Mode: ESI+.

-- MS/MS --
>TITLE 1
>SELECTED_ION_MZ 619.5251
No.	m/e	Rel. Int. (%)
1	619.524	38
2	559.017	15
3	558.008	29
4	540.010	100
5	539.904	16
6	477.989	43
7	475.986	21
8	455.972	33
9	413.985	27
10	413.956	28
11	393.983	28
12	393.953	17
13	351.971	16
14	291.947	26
Tentative composition C39H71O5+. This ion alone may not settle the call. Some main peaks are unassigned, so the spectrum may be mixed. Eluted at 10.9 min.

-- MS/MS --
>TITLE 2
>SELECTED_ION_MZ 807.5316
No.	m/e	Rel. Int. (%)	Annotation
1	805.594	16
2	804.614	10
3	804.569	8
4	803.602	15
5	673.589	14
6	673.546	8
7	672.556	67
8	672.469	7
9	671.556	100
10	671.409	11	C34H65KO8P+
11	577.390	7
12	255.123	10	C13H19O5+
13	227.071	6	C14H11O3+
14	184.078	6
Tentative composition C44H81KO8P+. This ion alone may not settle the call. Eluted at 10.9 min.

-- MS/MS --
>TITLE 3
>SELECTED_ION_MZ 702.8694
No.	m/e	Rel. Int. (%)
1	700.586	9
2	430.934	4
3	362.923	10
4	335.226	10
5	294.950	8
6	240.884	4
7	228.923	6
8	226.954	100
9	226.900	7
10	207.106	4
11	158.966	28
Probably not a sample metabolite as such: salt cluster ion, C10O10F15Na6+. Eluted at 11.8 min.

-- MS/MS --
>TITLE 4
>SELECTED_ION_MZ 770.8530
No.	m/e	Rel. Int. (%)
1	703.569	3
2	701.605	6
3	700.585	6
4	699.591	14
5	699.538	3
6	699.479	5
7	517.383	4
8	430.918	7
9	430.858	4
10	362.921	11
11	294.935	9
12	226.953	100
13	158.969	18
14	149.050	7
Probably not a sample metabolite as such: salt cluster ion, C11H7O18F6Na10+. Eluted at 12.0 min.

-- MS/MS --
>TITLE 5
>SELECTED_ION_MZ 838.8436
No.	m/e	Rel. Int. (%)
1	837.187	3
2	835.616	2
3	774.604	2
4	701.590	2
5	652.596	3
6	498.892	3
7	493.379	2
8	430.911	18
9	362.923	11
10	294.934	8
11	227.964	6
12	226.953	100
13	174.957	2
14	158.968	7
Probably not a sample metabolite as such: salt cluster ion, C12H8O20F6Na11+. Eluted at 12.1 min.

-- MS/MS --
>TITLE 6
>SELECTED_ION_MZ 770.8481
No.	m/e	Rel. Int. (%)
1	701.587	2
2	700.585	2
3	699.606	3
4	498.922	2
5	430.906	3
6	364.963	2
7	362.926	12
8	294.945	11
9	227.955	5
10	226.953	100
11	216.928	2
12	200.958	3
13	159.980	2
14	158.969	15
Probably not a sample metabolite as such: salt cluster ion, C11H7O18F6Na10+. Eluted at 12.1 min.

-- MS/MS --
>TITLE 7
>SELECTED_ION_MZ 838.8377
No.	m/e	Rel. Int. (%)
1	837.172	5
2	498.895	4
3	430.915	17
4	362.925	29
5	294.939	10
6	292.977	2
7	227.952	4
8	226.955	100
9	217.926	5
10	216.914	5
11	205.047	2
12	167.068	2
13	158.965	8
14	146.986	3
Probably not a sample metabolite as such: salt cluster ion, C12H8O20F6Na11+. Eluted at 12.1 min.

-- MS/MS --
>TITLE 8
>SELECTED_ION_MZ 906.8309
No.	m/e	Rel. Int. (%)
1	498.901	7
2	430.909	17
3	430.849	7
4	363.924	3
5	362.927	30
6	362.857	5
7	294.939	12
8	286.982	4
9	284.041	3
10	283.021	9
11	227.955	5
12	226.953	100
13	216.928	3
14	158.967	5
Probably not a sample metabolite as such: salt cluster ion, C13H13O26Na14+. This scan alone may not settle the call. Eluted at 12.2 min.

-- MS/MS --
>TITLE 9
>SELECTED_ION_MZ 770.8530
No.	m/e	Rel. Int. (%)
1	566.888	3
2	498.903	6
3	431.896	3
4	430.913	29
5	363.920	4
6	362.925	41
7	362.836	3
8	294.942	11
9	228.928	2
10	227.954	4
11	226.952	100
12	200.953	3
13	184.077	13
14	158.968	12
Probably not a sample metabolite as such: salt cluster ion, C11H7O18F6Na10+. This scan alone may not settle the call. Eluted at 12.3 min.

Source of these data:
Source given for the study: animalia
Instrument: maXis
Preparation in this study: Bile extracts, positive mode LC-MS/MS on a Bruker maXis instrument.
Method: positive mode LC-MS/MS, maXis
Material: bile
Title: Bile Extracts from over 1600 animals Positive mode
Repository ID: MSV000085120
